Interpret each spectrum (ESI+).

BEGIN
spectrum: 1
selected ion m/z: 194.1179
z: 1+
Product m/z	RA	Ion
87.045	40	C4H7O2+
89.060	18
107.049	6	C7H7O+ (loss of C4H9NO)
108.081	51	C7H10N+ (loss of C4H6O2)
110.060	8	C6H8NO+ (loss of C5H8O)
113.964	11
131.974	6
133.088	4
135.044	19	C8H7O2+ (loss of C3H9N)
149.961	7
170.914	4
170.976	5
172.977	6
172.990	5
173.012	15
188.927	14
191.025	14
194.117	100	C11H16NO2+ precursor
END
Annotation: Ion C11H16NO2+, likely [M+H]+ of C11H15NO2; structure open. This scan alone may not settle the call. Estimated probability 0.77. It comes off at 31 s.

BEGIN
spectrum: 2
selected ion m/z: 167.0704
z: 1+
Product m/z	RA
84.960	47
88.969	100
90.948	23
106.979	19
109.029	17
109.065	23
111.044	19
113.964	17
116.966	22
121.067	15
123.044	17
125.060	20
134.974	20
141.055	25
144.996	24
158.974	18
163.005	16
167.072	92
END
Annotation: Precursor loses C2H2O to 125.060. Low-mass fragments fit 141.055 C7H9O3+, 125.060 C7H9O2+, 123.044 C7H7O2+, 111.044 C6H7O2+, 109.065 C7H9O+, 109.029 C6H5O2+. No confident formula. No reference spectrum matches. It comes off at 32 s.

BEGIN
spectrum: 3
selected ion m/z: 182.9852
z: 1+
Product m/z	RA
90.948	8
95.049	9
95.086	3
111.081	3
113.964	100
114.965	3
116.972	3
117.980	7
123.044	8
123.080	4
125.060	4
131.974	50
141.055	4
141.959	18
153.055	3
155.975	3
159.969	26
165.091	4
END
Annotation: Likely iron adduct ion: FeC5H7N2O2+. This scan alone may not settle the call. Estimated probability 0.92. It comes off at 34 s.

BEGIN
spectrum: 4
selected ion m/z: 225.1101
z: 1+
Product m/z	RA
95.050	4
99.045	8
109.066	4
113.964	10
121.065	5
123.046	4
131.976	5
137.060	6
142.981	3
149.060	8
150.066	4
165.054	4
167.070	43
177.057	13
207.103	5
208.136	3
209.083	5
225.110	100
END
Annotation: Ion formula probably C10H18NaO4+. It comes off at 34 s.

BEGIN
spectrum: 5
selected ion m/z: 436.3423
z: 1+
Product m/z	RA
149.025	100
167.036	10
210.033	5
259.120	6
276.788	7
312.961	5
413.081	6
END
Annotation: Ion formula probably C26H46NO4+. It comes off at 36 s.

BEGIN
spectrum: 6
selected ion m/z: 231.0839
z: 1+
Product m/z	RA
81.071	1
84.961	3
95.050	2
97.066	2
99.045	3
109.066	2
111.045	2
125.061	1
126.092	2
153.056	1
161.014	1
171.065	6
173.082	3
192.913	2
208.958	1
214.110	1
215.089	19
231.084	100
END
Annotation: Ion formula C8H16NaO6+; adduct and structure open. Another ion of the same compound would help confirm this. It comes off at 37 s.

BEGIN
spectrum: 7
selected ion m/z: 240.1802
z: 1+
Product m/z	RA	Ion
89.060	42	C4H9O2+
90.063	2
107.071	5	C4H11O3+ (*OCCOCCO)
133.086	26
151.096	5	C6H15O4+ (*OCCOCCOCCO)
177.112	6	C8H17O4+ (loss of C2H9NO)
195.123	100	C8H19O5+ (loss of C2H7N)
196.126	11
END
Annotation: Likely 3,6,9,12-Tetraoxatetradecan-1-ol, CCOCCOCCOCCOCCO (C10H22O5, [M+NH4]+). Likely class: Organooxygen compounds. Estimated probability 0.73. It comes off at 37 s.
Structure candidates for C10H22O5 [M+NH4]+, most likely first: 3,6,9,12-Tetraoxatetradecan-1-ol, CCOCCOCCOCCOCCO (0.73) | none of these (0.27)

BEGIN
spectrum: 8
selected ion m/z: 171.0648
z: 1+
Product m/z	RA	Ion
79.056	20
81.070	43	C6H9+ (loss of C2H2O4)
83.050	29	C5H7O+ (loss of C3H4O3)
89.071	70
95.050	82	C6H7O+ (loss of C2H4O3)
97.065	33	C6H9O+ (loss of C2H2O3)
99.081	46	C6H11O+ (loss of C2O3)
109.065	44	C7H9O+ (loss of CH2O3)
111.044	39	C6H7O2+ (loss of C2H4O2)
111.081	59
125.060	69	C7H9O2+ (loss of CH2O2)
125.961	24
127.077	29
130.966	37
139.039	25	C7H7O3+ (loss of CH4O)
148.977	100
149.940	24
153.091	52
END
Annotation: Ion formula C8H11O4+; adduct and structure open. Possibly formed in the source. Estimated probability 1.00. It comes off at 38 s.

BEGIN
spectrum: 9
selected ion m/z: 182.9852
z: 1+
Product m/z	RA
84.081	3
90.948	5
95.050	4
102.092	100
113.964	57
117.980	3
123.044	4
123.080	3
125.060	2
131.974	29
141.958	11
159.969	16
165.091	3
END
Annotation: Likely iron adduct ion: FeC5H7N2O2+. Estimated probability 0.70. It comes off at 39 s.

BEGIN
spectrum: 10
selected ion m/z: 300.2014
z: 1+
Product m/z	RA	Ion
85.029	3
87.045	100	C4H7O2+
88.049	5
131.070	25	C6H11O3+
151.039	13
169.049	30
181.052	8
202.110	7
219.122	45	C10H19O5+ (loss of C2H11NO2)
220.129	5
237.133	24	C10H21O6+ (loss of C2H9NO)
282.196	4
END
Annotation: [M+NH4]+ of C12H26O7; a weak lead is Hexaethylene glycol, OCCOCCOCCOCCOCCOCCO or something close to it. Estimated probability 0.58. It comes off at 40 s.
Structure candidates for C12H26O7 [M+NH4]+, most likely first: Hexaethylene glycol, OCCOCCOCCOCCOCCOCCO (0.29) | none of these (0.71)

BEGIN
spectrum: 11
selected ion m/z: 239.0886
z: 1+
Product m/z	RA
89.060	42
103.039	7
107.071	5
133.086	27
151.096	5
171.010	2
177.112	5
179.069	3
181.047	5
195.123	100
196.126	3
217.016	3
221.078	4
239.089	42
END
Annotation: Ion formula C10H16NaO5+; adduct and structure open. This scan alone may not settle the call. It comes off at 41 s.

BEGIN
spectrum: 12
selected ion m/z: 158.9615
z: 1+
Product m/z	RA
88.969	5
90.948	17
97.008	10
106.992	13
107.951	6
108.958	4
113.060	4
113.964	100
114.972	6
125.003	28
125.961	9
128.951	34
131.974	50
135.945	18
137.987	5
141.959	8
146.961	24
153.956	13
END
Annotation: Likely inorganic or metal-containing ion. Estimated probability 0.80. It comes off at 41 s.

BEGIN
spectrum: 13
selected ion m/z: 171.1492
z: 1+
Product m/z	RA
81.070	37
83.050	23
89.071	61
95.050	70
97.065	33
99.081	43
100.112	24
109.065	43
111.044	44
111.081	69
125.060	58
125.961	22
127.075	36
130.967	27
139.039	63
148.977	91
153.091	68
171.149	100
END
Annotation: Ion C9H19N2O+, likely [M+H]+ of C9H18N2O; structure open. Much of the strong signal is not assigned to this ion. It comes off at 41 s.

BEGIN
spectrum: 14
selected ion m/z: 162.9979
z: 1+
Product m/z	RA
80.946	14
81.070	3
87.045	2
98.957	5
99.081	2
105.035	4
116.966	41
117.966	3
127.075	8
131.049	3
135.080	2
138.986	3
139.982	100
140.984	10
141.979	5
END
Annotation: Likely inorganic or metal-containing ion. Estimated probability 0.80. It comes off at 42 s.

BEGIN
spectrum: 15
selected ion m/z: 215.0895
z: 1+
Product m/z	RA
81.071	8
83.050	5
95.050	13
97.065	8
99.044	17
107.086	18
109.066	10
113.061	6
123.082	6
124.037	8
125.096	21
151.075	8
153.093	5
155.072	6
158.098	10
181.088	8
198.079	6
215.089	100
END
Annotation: Ion formula probably C8H16NaO5+. The call may need more than this one scan. It comes off at 43 s.

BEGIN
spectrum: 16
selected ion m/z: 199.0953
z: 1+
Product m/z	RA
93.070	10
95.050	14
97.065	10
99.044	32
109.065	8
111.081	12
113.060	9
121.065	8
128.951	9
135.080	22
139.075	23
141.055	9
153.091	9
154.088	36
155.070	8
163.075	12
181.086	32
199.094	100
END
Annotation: Precursor loses H2O to 181.086, 2 H2O to 163.075, C2H4O2 to 139.075, CH2O2 + H2O to 135.080. Low-mass fragments fit 155.070 C8H11O3+, 141.055 C7H9O3+, 135.080 C9H11O+, 121.065 C8H9O+, 113.060 C6H9O2+, 111.081 C7H11O+, 109.065 C7H9O+, 99.044 C5H7O2+, 97.065 C6H9O+, 95.050 C6H7O+, 93.070 C7H9+. No confident formula. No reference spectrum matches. It comes off at 44 s.

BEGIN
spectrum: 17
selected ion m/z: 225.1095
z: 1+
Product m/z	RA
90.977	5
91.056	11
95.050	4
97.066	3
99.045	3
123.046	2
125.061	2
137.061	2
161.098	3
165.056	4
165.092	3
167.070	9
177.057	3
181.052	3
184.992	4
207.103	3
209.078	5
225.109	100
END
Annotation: Ion formula probably C10H18NaO4+. It comes off at 44 s.

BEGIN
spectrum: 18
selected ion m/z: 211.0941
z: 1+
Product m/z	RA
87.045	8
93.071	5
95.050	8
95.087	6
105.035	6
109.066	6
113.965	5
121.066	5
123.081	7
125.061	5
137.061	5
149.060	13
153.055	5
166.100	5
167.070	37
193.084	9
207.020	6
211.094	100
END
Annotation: Ion formula probably C9H16NaO4+. This scan alone may not settle the call. It comes off at 45 s.

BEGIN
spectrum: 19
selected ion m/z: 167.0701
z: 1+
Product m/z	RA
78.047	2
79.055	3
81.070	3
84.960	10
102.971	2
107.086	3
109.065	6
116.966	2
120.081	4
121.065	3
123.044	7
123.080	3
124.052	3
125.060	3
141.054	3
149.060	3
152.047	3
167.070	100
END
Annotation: Precursor loses H2O to 149.060, C2H2O to 125.060, CO2 to 123.080, C3H2O3 to 81.070. Low-mass fragments fit 141.054 C7H9O3+, 125.060 C7H9O2+, 123.080 C8H11O+, 123.044 C7H7O2+, 121.065 C8H9O+, 109.065 C7H9O+, 107.086 C8H11+, 81.070 C6H9+, 79.055 C6H7+. No confident formula. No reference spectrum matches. It comes off at 46 s.

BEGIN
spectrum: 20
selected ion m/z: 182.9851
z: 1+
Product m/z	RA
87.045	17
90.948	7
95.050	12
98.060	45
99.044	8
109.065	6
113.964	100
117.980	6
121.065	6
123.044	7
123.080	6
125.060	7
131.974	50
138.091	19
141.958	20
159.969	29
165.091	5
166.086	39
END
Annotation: Likely iron adduct ion: FeC5H7N2O2+. This scan alone may not settle the call. Estimated probability 0.92. It comes off at 46 s.

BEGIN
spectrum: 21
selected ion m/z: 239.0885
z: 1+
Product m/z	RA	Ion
88.041	3
89.060	21	C4H9O2+
91.055	7	C7H7+
95.050	5	C6H7O+
99.045	3
109.066	3
133.086	14	C6H13O3+
151.077	2
163.077	3
177.114	3
181.048	6
194.946	4
195.123	42
217.019	2
217.963	4
221.079	6	C10H14NaO4+ (loss of H2O)
223.112	2
239.089	100	C10H16NaO5+ precursor
END
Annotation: Ion C10H16NaO5+, likely [M+Na]+ of C10H16O5; structure open. This scan alone may not settle the call. Estimated probability 0.81. It comes off at 47 s.

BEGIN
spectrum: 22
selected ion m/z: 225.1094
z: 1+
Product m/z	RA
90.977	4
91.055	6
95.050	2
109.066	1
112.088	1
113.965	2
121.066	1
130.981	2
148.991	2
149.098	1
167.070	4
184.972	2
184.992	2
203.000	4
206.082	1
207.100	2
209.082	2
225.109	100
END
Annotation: Ion formula probably C10H18NaO4+. It comes off at 50 s.

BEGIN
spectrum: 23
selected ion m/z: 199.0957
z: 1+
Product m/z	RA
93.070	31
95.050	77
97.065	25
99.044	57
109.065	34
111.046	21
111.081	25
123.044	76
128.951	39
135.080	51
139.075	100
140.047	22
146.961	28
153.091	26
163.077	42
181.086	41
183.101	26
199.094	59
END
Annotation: Precursor loses H2O to 181.086, CH2O2 to 153.091, C2H4O2 to 139.075, CH2O2 + H2O to 135.080. Low-mass fragments fit 135.080 C9H11O+, 123.044 C7H7O2+, 111.081 C7H11O+, 109.065 C7H9O+, 99.044 C5H7O2+, 97.065 C6H9O+, 95.050 C6H7O+, 93.070 C7H9+. No confident formula. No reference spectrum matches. It comes off at 50 s.

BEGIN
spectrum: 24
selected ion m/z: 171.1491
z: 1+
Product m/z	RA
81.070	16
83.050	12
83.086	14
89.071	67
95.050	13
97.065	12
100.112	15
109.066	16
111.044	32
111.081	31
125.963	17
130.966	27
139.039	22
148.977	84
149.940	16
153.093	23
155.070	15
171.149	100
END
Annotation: Ion formula probably C9H19N2O+. Much of the strong signal is not assigned to this ion. It comes off at 50 s.

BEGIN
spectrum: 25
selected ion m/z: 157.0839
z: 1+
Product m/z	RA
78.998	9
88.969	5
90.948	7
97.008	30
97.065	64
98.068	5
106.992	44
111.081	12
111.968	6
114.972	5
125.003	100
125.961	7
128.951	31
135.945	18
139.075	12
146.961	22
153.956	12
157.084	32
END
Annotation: Ion formula probably C6H14NaO3+. The call may need more than this one scan. Much of the strong signal is not assigned to this ion. It comes off at 51 s.

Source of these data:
Listed for the study as a whole: Homo sapiens, environmental samples
MS platform: Orbitrap (Q-Exactive)
Preparation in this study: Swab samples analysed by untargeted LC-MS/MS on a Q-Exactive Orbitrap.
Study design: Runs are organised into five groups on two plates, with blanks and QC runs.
Material: swab
